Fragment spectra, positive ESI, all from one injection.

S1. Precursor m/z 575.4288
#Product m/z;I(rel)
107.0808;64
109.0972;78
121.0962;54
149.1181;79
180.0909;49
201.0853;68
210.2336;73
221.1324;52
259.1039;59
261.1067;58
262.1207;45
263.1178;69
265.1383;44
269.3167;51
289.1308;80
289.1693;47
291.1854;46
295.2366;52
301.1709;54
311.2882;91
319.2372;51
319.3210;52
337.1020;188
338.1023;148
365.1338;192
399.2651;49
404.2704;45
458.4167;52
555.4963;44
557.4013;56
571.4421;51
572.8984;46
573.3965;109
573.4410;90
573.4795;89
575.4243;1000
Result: Low-mass fragments fit 121.0962 C4H13N2O2+, 107.0808 C3H11N2O2+. No formula scored well. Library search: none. Observed at 10.9 min.

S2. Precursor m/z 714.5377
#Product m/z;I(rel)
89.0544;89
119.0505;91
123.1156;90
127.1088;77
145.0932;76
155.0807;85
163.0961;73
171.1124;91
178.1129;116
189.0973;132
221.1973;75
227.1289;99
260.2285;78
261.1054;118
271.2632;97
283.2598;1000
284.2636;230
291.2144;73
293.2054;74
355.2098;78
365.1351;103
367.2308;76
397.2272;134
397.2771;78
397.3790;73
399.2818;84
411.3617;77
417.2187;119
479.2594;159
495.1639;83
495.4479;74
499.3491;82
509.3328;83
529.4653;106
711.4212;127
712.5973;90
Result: Low-mass fragments fit 171.1124 C8H15N2O2+, 123.1156 C9H15+. No formula scored well. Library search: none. Observed at 8.6 min.

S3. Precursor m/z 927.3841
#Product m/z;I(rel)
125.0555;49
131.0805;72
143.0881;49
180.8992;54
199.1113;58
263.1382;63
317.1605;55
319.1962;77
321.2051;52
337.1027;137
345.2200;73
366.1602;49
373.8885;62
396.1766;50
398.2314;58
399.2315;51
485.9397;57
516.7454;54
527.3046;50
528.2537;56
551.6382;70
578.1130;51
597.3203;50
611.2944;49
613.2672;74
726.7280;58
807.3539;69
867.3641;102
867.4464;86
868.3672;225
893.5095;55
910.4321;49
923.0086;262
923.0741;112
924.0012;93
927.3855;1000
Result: Neutral losses: C2H4O2 to 867.3641. Low-mass fragments fit 131.0805 C5H11N2O2+. No formula scored well. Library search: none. Observed at 6.0 min.

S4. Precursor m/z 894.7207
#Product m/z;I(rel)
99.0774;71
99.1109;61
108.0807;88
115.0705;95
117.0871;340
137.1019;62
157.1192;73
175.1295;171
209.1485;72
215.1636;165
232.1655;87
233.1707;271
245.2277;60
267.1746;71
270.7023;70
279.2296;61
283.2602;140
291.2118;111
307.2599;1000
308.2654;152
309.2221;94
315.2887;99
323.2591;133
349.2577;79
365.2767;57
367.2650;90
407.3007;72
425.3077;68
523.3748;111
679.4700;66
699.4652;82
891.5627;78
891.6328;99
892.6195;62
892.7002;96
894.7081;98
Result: Low-mass fragments fit 108.0807 C7H10N+. No formula scored well. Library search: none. Observed at 10.6 min.

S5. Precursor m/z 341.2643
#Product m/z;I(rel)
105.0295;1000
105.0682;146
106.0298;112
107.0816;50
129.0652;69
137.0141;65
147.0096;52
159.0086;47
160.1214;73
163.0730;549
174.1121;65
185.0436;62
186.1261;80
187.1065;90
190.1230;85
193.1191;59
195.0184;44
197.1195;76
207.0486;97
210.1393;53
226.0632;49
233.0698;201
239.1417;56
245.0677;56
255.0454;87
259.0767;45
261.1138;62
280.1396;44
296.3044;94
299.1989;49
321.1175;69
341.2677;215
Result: Low-mass fragments fit 129.0652 C5H9N2O2+. No formula scored well. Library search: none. Observed at 7.7 min.

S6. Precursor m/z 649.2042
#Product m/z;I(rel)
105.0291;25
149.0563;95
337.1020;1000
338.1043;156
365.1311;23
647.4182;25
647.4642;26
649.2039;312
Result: Formula candidates: C24H38N2NaO17+ 0.13. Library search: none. Observed at 7.9 min.

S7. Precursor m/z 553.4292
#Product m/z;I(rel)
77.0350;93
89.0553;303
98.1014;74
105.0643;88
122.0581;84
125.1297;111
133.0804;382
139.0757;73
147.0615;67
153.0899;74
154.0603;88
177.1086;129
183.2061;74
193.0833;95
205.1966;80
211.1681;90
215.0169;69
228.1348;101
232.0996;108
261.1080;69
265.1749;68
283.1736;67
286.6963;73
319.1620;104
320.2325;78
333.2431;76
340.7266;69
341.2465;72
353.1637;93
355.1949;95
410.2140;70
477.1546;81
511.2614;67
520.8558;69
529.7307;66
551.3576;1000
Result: Best ion formula, uncertain: C29H61O9+. A better scan would help confirm this. Some main peaks are unassigned, so the spectrum may be mixed. Observed at 7.4 min.

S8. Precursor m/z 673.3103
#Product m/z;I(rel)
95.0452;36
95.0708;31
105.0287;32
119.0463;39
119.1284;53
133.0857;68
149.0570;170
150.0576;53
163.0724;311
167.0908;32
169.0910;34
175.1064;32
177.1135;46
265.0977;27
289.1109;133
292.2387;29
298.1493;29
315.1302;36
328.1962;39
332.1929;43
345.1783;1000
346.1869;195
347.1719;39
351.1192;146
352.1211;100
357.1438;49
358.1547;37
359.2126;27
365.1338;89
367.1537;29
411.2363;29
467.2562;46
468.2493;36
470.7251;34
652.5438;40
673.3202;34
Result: Low-mass fragments fit 133.0857 C6H13O3+, 119.1284 C4H15N4+. No formula scored well. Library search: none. Observed at 6.7 min.

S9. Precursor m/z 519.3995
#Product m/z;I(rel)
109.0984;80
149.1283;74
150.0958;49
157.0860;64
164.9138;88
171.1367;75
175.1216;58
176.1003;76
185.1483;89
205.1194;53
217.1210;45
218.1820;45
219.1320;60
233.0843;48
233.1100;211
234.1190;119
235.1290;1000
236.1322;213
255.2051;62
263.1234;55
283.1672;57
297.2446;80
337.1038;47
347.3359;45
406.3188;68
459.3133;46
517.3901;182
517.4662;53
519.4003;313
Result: Low-mass fragments fit 157.0860 C8H13O3+, 149.1283 C6H17N2O2+. No formula scored well. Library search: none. Observed at 10.5 min.

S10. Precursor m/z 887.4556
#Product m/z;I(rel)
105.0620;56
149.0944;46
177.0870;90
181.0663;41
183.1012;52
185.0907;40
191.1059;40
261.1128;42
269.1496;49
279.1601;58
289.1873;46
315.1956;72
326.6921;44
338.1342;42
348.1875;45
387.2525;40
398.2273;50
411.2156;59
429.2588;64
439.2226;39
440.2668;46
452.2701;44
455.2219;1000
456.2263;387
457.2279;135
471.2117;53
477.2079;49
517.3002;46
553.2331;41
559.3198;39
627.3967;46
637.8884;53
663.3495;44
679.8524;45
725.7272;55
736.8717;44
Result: Best ion formula, uncertain: C42H72NaO18+. Observed at 5.2 min.
Assigned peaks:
- 553.2331: C20H41O17+
- 517.3002: C26H45O10+
- 477.2079: C23H34NaO9+
- 429.2588: C24H38NaO5+
- 411.2156: C25H31O5+
- 315.1956: C20H27O3+
- 269.1496: C16H22NaO2+
- 261.1128: C15H17O4+
- 183.1012: C10H15O3+

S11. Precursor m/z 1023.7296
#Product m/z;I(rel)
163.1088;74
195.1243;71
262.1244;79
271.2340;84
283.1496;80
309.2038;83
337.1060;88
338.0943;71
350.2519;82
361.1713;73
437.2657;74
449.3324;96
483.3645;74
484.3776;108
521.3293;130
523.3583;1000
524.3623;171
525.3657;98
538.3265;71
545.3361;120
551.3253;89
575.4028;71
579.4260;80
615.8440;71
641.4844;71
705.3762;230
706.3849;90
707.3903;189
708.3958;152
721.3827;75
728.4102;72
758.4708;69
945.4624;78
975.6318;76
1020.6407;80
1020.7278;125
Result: Best ion formula, uncertain: C56H104NaO14+. A better scan would help confirm this. Some main peaks are unassigned, so the spectrum may be mixed. Observed at 9.1 min.

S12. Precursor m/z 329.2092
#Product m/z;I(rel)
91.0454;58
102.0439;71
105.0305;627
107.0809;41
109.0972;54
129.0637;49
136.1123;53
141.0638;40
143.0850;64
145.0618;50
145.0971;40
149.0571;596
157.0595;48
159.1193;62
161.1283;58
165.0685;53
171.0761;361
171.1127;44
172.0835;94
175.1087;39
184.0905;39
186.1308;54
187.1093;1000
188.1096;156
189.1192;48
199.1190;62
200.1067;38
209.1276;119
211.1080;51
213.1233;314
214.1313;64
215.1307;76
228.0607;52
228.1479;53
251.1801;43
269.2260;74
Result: Best ion formula, uncertain: C21H29O3+. Some main peaks are unassigned, so the spectrum may be mixed. Observed at 7.6 min.

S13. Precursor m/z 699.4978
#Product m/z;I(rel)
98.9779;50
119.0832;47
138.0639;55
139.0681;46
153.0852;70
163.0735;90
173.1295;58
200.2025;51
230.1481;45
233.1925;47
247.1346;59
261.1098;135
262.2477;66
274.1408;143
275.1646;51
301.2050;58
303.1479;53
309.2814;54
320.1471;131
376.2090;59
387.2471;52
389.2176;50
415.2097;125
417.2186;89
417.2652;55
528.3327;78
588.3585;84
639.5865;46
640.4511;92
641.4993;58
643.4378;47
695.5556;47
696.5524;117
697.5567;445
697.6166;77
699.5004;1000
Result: Neutral losses: C4H8 to 643.4378. No formula scored well. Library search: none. Observed at 10.3 min.

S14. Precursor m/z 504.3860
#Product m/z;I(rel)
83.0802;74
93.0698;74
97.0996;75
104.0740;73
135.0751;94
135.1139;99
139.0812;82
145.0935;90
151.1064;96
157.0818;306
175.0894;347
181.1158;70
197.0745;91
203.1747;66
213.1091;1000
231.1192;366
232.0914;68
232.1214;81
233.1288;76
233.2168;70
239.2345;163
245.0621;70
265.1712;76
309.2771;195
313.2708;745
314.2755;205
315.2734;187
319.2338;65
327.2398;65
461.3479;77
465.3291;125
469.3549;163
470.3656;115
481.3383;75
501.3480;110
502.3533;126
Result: Best ion formula, uncertain: C27H54NO7+. A better scan would help confirm this. Some main peaks are unassigned, so the spectrum may be mixed. Observed at 8.9 min.

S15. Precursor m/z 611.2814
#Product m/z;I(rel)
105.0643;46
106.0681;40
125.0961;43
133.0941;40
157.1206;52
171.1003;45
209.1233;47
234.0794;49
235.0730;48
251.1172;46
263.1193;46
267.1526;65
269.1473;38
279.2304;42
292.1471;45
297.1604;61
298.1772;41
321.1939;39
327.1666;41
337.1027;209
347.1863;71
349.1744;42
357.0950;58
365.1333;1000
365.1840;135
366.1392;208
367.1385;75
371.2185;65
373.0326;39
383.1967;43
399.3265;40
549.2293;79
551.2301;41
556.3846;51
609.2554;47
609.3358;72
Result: Best ion formula, uncertain: C33H40N4NaO6+. This spectrum alone may not be enough to confirm it. Confidence 0.67. Observed at 5.7 min.
Possible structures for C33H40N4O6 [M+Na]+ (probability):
- C=CC1=C(C)C(Cc2[nH]c(Cc3[nH]c(CC4NC(=O)C(C)=C4C=C)c(C)c3CCC(=O)O)c(CCC(=O)O)c2C)NC1=O: 29%
- other: 71%
Assigned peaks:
- 357.0950: C18H14N4NaO3+
- 349.1744: C18H25N2O5+
- 347.1863: C21H23N4O+
- 337.1027: C18H18NaO5+
- 298.1772: C17H25NNaO2+
- 292.1471: C9H23N3NaO6+
- 279.2304: C18H31O2+
- 263.1193: C8H20N2NaO6+
- 251.1172: C16H15N2O+
- 235.0730: C14H12NaO2+
- 209.1233: C6H17N4O4+
- 171.1003: C9H15O3+
- 125.0961: C8H13O+

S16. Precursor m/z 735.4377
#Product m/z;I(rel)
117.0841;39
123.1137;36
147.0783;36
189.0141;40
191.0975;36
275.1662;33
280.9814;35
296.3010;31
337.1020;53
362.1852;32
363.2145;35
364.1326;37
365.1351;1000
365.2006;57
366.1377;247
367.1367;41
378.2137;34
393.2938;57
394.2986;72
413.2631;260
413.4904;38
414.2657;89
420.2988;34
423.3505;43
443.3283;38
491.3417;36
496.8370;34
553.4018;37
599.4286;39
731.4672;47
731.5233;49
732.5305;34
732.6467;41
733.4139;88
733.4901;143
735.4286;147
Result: Formula candidates: C47H63N2OS2+ 0.15. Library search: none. Observed at 9.7 min.

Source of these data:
Source: Homo sapiens
Instrument: maXis
Study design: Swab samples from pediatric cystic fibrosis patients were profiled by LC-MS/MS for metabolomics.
Clinical group: pediatric cystic fibrosis
Method: maXis LC-MS/MS
Data set: Pediatric CF samples
